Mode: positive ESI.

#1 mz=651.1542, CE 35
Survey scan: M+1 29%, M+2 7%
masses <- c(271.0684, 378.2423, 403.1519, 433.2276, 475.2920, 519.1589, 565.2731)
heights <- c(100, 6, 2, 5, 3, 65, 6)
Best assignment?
Composition C29H31O17+; not identified further. This scan alone may not settle the call. Elutes at 52.3 min.

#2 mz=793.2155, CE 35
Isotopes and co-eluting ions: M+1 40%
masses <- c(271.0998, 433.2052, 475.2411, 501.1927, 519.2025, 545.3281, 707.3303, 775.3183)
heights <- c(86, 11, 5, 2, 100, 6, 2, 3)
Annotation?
Tentative composition C34H42NaO20+. This scan alone may not settle the call. Confidence 0.81. Elutes at 52.3 min.
Annotated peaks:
  519.2025 = C30H31O8+

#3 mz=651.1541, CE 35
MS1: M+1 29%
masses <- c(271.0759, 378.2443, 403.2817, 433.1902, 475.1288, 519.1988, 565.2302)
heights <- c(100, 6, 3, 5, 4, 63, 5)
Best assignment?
Composition C29H31O17+; not identified further. This scan alone may not settle the call. Confidence 0.98. Elutes at 52.3 min.
Annotated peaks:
  271.0759 = C19H11O2+

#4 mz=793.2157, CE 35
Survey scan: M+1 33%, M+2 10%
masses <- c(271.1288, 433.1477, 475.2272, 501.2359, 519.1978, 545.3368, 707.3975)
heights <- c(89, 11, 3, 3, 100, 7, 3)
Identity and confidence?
Tentative composition C34H42NaO20+. This scan alone may not settle the call. Confidence 0.81. Elutes at 52.4 min.
Annotated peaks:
  519.1978 = C28H32NaO8+

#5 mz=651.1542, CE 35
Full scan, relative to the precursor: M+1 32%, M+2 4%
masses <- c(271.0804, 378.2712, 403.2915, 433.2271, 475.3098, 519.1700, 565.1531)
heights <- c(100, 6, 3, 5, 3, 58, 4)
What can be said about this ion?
Composition C29H31O17+; not identified further. This scan alone may not settle the call. Confidence 0.98. Elutes at 52.4 min.
Annotated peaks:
  271.0804 = C12H15O7+
  565.1531 = C26H29O14+ (C3H2O3 lost)

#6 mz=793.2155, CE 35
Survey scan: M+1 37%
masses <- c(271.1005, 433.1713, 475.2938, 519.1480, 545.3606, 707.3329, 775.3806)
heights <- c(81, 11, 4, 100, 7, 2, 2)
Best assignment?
Tentative composition C34H42NaO20+. This scan alone may not settle the call. Confidence 0.81. Elutes at 52.4 min.
Annotated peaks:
  433.1713 = C19H29O11+

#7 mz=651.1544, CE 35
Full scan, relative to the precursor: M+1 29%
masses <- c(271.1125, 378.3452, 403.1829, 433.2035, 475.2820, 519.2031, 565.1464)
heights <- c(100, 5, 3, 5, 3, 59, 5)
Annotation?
Composition C29H31O17+; not identified further. This scan alone may not settle the call. Confidence 0.98. Elutes at 52.4 min.
Annotated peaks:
  271.1125 = C20H15O+

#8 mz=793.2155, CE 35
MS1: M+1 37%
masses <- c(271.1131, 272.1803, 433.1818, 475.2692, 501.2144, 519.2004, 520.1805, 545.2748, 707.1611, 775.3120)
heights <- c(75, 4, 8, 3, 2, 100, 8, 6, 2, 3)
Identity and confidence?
Tentative composition C34H42NaO20+. This scan alone may not settle the call. Confidence 0.81. Elutes at 52.4 min.

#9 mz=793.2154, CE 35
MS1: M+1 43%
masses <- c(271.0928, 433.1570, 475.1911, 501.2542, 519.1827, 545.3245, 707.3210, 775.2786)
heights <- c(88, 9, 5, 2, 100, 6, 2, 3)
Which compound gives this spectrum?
Tentative composition C34H42NaO20+. This scan alone may not settle the call. Confidence 0.81. Elutes at 52.4 min.
Annotated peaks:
  475.1911 = C32H27O4+
  519.1827 = C24H32NaO11+

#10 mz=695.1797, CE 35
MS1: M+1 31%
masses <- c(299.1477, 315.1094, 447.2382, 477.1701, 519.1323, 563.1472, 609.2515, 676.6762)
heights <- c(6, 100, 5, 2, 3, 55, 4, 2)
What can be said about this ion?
Tentative formulas, best first: C25H36N4O17P+ (score 0.09, explains 89%). Elutes at 52.4 min.

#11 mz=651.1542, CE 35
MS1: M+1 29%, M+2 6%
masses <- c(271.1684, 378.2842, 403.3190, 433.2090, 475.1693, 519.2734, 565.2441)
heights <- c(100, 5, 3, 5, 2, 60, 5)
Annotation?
Composition C29H31O17+; not identified further. This scan alone may not settle the call. Confidence 0.98. Elutes at 52.4 min.
Annotated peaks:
  271.1684 = C18H23O2+

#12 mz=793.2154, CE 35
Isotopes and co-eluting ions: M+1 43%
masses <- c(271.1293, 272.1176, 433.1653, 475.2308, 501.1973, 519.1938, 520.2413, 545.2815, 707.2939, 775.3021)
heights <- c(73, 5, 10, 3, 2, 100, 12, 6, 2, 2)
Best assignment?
Tentative composition C34H42NaO20+. This scan alone may not settle the call. Confidence 0.81. Elutes at 52.4 min.
Annotated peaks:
  271.1293 = C15H20NaO3+
  433.1653 = C26H25O6+
  519.1938 = C19H35O16+
  520.2413 = C29H37NaO7+•

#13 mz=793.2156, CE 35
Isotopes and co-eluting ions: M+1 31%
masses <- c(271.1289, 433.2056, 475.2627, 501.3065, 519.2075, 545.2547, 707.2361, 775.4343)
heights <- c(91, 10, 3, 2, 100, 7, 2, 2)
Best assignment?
Tentative composition C34H42NaO20+. This scan alone may not settle the call. Confidence 0.81. Elutes at 52.5 min.
Annotated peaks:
  519.2075 = C23H35O13+

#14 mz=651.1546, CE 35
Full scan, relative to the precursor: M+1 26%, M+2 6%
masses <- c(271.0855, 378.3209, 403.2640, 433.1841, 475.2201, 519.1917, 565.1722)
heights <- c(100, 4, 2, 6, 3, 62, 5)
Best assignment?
Composition C29H31O17+; not identified further. This scan alone may not settle the call. Some main peaks are unassigned, so the spectrum may be mixed. Elutes at 52.5 min.

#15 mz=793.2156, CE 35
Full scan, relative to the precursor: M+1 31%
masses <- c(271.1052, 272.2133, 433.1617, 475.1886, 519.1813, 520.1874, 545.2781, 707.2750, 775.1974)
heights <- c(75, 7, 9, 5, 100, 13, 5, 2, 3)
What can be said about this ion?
Tentative composition C34H42NaO20+. This scan alone may not settle the call. Elutes at 52.5 min.

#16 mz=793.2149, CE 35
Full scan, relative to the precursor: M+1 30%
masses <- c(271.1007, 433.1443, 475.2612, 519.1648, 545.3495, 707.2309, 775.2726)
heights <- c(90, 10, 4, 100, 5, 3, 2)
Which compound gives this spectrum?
Tentative composition C34H42NaO20+. This scan alone may not settle the call. Confidence 0.81. Elutes at 52.5 min.
Annotated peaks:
  433.1443 = C29H21O4+
  519.1648 = C27H28NaO9+

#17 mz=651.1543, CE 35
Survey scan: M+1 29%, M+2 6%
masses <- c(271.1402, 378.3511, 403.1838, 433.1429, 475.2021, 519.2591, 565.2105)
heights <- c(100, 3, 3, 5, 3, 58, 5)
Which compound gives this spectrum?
Composition C29H31O17+; not identified further. This scan alone may not settle the call. Elutes at 52.5 min.

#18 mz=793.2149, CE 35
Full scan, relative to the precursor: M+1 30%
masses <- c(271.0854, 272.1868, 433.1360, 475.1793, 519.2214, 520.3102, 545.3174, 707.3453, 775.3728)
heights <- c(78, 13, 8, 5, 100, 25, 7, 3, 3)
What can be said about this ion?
Tentative composition C34H42NaO20+. This scan alone may not settle the call. Some main peaks are unassigned, so the spectrum may be mixed. Elutes at 52.5 min.

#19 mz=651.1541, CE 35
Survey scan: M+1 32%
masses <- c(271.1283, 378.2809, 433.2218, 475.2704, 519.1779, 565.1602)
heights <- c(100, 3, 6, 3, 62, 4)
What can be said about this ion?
Composition C29H31O17+; not identified further. This scan alone may not settle the call. Some main peaks are unassigned, so the spectrum may be mixed. Elutes at 52.5 min.

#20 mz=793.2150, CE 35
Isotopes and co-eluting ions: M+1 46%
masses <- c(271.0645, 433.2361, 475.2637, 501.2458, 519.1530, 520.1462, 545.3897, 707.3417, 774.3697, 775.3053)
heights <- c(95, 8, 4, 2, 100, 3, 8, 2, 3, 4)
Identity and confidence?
Tentative composition C34H42NaO20+. This scan alone may not settle the call. Confidence 0.81. Elutes at 52.5 min.
Annotated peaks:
  519.1530 = C16H32NaO17+

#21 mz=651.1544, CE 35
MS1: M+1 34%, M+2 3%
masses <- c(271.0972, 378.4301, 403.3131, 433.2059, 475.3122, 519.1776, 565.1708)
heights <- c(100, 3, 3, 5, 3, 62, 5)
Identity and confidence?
Composition C29H31O17+; not identified further. This scan alone may not settle the call. Confidence 0.98. Elutes at 52.6 min.
Annotated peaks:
  271.0972 = C16H15O4+

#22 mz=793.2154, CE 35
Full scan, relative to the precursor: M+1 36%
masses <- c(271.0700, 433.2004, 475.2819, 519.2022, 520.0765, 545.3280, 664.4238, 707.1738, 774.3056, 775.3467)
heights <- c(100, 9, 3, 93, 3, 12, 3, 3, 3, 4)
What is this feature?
Tentative composition C34H42NaO20+. This scan alone may not settle the call. Some main peaks are unassigned, so the spectrum may be mixed. Elutes at 52.6 min.

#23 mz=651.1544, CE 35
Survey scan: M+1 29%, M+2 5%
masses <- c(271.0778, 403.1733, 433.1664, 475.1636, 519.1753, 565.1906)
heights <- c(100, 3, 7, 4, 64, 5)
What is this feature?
Composition C29H31O17+; not identified further. This scan alone may not settle the call. Elutes at 52.6 min.

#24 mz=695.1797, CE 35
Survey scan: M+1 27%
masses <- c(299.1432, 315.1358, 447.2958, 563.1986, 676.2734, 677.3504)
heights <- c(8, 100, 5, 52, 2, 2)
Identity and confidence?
Tentative formulas, best first: C27H44KO14S2+ (score 0.20, explains 85%). Elutes at 52.6 min.

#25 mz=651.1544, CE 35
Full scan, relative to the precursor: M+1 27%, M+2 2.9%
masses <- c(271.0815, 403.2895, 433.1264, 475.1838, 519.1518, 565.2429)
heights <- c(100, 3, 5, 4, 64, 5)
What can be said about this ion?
Composition C29H31O17+; not identified further. This scan alone may not settle the call. Confidence 0.96. Elutes at 52.6 min.
Annotated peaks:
  271.0815 = C12H15O7+
  433.1264 = C25H21O7+
  519.1518 = C25H27O12+

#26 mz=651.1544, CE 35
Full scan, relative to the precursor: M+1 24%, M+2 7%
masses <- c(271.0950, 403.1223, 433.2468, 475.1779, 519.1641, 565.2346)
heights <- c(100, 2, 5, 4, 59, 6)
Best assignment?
Composition C29H31O17+; not identified further. This scan alone may not settle the call. Elutes at 52.7 min.

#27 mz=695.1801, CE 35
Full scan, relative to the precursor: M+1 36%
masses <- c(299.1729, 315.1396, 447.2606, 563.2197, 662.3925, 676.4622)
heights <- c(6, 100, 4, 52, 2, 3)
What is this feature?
Tentative formulas, best first: C25H36N4O17P+ (score 0.13, explains 82%). Elutes at 52.7 min.

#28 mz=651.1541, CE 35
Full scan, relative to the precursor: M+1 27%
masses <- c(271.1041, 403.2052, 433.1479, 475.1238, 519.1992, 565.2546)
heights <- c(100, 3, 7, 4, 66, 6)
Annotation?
Composition C29H31O17+; not identified further. This scan alone may not settle the call. Elutes at 52.7 min.

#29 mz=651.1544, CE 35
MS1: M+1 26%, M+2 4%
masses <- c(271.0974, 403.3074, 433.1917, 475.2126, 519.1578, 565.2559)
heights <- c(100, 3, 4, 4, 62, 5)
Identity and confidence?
Tentative formulas, best first: C21H37N2O17P2+ (score 0.17, explains 78%). Elutes at 52.8 min.

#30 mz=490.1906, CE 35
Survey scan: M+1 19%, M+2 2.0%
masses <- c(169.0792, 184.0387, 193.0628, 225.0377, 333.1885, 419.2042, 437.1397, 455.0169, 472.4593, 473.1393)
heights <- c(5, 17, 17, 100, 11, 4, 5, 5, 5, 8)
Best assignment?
Tentative formulas, best first: C17H36N3O9S2+ (score 0.12, explains 79%). Elutes at 52.9 min.

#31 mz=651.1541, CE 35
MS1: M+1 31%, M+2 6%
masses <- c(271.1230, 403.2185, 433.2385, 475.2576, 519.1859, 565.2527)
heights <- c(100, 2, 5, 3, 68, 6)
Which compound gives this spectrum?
Tentative formulas, best first: C33H33O10P2+ (score 0.11, explains 77%). Elutes at 53.0 min.

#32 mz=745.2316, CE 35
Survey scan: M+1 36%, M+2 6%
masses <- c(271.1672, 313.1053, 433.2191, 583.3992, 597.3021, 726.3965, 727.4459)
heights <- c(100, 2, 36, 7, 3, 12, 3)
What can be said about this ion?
Tentative formulas, best first: C29H46O20P+ (score 0.55, explains 63%); C31H46KO18+ (score 0.11, explains 63%). The first would be C29H45O20P as [M+H]+. Under C29H46O20P+: assigned ions: 433.2191 C17H38O10P+, 271.1672 C11H28O5P+. Elutes at 53.5 min.

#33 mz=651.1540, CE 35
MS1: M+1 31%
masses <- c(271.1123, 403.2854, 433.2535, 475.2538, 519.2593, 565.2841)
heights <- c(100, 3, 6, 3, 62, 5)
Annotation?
Composition C29H31O17+; not identified further. This scan alone may not settle the call. Confidence 0.97. Elutes at 54.1 min.
Annotated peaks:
  271.1123 = C20H15O+

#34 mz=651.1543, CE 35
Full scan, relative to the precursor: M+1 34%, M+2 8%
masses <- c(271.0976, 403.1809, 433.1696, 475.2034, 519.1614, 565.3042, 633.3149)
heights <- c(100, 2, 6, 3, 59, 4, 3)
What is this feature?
Composition C29H31O17+; not identified further. This scan alone may not settle the call. Confidence 0.98. Elutes at 54.1 min.
Annotated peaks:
  271.0976 = C16H15O4+

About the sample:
Listed for the study as a whole: Petroselinum crispum, blank sample
MS platform: LTQ-FT (Thermo Fisher Scientific)
Sample metadata: tissue: root; cultivar: Paramount; treatment: cultivation shelf grown
Data set: LC-MS analysis of parsley
